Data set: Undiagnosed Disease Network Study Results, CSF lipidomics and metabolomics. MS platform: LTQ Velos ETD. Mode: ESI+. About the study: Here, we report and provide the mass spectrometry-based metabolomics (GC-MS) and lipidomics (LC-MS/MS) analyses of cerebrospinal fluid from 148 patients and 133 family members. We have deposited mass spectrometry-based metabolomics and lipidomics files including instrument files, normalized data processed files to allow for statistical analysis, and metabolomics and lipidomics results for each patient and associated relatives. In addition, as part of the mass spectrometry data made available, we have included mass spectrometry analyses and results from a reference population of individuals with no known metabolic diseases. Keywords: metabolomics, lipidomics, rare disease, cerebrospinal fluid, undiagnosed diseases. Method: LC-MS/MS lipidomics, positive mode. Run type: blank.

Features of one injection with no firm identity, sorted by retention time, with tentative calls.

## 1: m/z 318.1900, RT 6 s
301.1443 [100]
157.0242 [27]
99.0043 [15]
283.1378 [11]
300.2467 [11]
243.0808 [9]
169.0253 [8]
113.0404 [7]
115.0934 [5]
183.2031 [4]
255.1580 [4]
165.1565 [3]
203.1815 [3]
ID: The ion is C15H28NO6+. A better scan would help confirm this. Much of the strong signal is not assigned to this ion.

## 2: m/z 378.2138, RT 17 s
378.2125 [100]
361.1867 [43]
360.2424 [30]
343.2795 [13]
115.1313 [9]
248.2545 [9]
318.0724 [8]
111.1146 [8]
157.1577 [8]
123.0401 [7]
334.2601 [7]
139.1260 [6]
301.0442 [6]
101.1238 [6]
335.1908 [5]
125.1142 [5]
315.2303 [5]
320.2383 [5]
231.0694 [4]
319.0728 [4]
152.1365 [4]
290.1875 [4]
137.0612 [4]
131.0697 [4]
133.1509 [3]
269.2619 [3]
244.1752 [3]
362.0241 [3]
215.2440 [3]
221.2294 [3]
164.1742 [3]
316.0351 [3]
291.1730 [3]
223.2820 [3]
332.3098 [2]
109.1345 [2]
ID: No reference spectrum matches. No confident formula. Mass differences fit NH3 to 361.1867. Fragments with one fitting formula: 137.0612 C8H9O2+.

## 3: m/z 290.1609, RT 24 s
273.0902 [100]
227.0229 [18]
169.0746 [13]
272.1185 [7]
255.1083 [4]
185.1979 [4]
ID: The ion is C13H24NO6+. A better scan would help confirm this. Much of the strong signal is not assigned to this ion.

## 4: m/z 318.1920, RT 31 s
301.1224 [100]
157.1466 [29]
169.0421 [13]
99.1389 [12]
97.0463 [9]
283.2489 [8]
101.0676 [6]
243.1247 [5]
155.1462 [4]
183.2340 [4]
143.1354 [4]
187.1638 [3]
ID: The ion is C15H28NO6+. A better scan would help confirm this. Much of the strong signal is not assigned to this ion.

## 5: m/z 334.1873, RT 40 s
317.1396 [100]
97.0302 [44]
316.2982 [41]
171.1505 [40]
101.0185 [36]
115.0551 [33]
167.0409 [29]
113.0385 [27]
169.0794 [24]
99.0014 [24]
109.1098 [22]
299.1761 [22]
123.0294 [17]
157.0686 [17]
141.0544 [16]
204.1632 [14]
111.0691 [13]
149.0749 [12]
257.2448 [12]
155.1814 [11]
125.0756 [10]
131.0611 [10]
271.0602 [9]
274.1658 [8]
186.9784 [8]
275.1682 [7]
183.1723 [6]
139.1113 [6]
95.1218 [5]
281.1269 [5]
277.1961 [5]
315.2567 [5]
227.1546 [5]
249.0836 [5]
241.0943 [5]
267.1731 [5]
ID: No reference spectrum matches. No confident formula. Fragments with one fitting formula: 171.1505 C9H19N2O+, 115.0551 C9H7+, 113.0385 C9H5+.

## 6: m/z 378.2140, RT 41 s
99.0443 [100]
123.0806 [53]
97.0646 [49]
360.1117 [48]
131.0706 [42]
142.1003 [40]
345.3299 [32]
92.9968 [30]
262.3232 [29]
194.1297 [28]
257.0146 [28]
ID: Best ion formula, uncertain: C17H32NO8+. A better scan would help confirm this.

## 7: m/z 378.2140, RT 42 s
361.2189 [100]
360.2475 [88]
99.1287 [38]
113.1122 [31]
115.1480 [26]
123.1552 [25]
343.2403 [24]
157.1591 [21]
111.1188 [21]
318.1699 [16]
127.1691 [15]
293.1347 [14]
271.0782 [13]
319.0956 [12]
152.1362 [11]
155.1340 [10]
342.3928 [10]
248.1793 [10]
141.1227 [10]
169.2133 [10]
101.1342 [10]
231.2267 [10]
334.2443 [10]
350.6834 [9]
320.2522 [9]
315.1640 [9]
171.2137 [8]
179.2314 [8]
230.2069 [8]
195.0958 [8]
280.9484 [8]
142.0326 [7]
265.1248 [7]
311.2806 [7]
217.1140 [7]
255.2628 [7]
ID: Best ion formula, uncertain: C17H32NO8+. A better scan would help confirm this. Much of the strong signal is not assigned to this ion.

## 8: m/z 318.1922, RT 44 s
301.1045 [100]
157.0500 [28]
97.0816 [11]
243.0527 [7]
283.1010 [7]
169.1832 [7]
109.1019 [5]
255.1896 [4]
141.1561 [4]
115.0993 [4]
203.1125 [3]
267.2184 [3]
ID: The ion is C15H28NO6+. A better scan would help confirm this. Much of the strong signal is not assigned to this ion.

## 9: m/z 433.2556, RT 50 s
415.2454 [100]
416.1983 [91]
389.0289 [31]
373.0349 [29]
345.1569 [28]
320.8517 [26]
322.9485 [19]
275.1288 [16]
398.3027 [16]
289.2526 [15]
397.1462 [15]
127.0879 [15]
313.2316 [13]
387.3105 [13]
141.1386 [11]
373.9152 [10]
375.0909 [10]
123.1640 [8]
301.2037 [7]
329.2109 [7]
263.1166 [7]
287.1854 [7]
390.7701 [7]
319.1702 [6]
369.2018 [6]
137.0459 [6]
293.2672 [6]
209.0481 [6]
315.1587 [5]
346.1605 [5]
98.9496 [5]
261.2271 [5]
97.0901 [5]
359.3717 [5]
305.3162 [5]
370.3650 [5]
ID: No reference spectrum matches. No confident formula. Mass differences fit H2O to 415.2454. Fragments with one fitting formula: 141.1386 C8H17N2+, 127.0879 C6H11N2O+.

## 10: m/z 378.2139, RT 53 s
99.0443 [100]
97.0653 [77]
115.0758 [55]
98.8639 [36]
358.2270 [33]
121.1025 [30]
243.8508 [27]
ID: Best ion formula, uncertain: C17H32NO8+. A better scan would help confirm this.

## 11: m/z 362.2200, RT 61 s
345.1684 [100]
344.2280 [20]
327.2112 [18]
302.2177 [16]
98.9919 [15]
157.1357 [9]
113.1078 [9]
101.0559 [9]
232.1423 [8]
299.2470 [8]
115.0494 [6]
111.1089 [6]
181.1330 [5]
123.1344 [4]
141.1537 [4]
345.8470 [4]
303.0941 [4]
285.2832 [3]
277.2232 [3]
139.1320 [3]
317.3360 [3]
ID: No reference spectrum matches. No confident formula. Fragments with one fitting formula: 115.0494 C4H7N2O2+, 113.1078 C6H13N2+.

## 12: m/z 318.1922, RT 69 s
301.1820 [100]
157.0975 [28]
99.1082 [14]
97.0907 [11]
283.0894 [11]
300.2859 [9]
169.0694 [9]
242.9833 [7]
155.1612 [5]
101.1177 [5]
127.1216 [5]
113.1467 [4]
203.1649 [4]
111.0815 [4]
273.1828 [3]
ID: The ion is C15H28NO6+. A better scan would help confirm this. Much of the strong signal is not assigned to this ion.

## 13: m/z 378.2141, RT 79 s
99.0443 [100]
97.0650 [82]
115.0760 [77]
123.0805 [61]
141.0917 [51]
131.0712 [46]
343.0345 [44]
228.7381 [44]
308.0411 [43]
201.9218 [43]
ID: Best ion formula, uncertain: C17H32NO8+. A better scan would help confirm this.

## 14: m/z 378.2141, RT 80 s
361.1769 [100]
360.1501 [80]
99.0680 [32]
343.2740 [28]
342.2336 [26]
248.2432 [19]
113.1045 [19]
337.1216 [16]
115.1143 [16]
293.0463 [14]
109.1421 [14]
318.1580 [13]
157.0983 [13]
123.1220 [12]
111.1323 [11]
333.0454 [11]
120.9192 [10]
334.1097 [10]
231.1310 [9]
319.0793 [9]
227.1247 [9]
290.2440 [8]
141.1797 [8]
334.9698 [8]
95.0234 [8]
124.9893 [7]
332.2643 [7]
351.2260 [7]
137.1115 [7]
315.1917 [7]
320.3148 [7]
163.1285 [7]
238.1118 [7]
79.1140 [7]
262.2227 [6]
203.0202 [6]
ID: Best ion formula, uncertain: C17H32NO8+. A better scan would help confirm this.

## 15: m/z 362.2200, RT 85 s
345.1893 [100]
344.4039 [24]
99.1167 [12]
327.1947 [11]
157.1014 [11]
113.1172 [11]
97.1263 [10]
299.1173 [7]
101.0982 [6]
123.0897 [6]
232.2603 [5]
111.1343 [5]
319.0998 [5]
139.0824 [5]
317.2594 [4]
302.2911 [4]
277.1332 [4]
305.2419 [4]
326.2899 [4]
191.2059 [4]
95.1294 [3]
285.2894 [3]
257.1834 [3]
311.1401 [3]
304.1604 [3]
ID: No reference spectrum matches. No confident formula. Fragments with one fitting formula: 157.1014 C12H13+, 99.1167 C7H15+.

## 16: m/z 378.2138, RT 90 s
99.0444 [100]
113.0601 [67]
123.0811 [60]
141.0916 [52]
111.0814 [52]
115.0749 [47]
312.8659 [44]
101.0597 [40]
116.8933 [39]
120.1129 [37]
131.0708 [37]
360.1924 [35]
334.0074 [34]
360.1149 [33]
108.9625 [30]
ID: Best ion formula, uncertain: C17H32NO8+. A better scan would help confirm this.
